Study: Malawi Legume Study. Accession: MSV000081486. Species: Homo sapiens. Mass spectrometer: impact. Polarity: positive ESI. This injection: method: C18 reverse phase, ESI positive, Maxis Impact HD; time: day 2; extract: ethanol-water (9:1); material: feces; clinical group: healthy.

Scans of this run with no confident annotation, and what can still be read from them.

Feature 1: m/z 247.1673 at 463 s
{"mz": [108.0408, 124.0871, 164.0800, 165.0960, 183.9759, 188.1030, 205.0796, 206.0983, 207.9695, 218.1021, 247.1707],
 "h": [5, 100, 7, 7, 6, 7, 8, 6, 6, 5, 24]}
Tentative composition C16H23O2+. This scan alone may not settle the call. (p = 0.83)

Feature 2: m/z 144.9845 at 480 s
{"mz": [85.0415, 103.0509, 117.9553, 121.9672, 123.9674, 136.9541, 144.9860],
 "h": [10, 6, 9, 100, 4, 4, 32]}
Tentative composition C5H2N2NaS+. This scan alone may not settle the call. Some main peaks are unassigned, so the spectrum may be mixed.

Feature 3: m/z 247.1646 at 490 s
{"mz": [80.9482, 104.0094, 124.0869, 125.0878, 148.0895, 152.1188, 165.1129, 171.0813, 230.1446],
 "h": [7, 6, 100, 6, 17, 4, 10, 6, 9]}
Tentative composition C12H19N6+. This scan alone may not settle the call. (p = 0.73).
Peak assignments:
124.0869: C6H10N3+ (C6H9N3 lost)
152.1188: C8H14N3+ (C4H5N3 lost)
165.1129: C8H13N4+ (C4H6N2 lost)

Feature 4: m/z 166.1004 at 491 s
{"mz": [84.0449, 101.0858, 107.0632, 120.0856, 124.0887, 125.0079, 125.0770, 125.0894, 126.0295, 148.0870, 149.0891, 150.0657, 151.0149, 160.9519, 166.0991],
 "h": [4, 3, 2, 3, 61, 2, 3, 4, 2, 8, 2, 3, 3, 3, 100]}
Precursor loses C2H2O to 124.0887.

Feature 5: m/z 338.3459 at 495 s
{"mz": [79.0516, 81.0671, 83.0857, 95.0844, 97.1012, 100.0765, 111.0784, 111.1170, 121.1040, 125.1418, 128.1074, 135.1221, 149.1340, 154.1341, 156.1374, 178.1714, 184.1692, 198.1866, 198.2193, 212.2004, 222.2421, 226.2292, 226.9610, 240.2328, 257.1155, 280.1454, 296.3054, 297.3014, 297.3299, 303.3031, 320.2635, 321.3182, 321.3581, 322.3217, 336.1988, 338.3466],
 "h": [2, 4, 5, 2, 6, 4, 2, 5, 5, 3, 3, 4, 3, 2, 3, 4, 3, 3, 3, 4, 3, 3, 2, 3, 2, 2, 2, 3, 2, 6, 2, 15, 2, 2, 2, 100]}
Precursor loses NH3 to 321.3182. Low-mass fragments fit 111.1170 C8H15+, 100.0765 C5H10NO+, 97.1012 C7H13+, 83.0857 C6H11+.

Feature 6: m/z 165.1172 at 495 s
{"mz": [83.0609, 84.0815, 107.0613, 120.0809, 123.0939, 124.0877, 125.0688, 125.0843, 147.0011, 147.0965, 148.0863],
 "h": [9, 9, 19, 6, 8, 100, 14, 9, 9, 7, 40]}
Unknown.

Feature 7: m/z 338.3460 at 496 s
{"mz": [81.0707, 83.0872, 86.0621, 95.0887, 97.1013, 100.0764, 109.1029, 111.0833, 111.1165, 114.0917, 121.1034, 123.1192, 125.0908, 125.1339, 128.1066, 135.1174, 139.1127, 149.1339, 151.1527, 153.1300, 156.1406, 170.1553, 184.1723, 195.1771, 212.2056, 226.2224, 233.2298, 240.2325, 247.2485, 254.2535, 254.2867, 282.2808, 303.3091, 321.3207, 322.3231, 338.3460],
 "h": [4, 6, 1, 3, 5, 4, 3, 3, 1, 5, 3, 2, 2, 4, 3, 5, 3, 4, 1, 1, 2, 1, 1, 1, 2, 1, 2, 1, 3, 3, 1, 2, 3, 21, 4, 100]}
Precursor loses NH3 to 321.3207, H2O + NH3 to 303.3091. Low-mass fragments fit 135.1174 C10H15+, 111.1165 C8H15+, 100.0764 C5H10NO+, 97.1013 C7H13+, 81.0707 C6H9+.

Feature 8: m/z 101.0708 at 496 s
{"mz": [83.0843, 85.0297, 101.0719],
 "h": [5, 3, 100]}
Tentative composition C4H9N2O+. This scan alone may not settle the call.
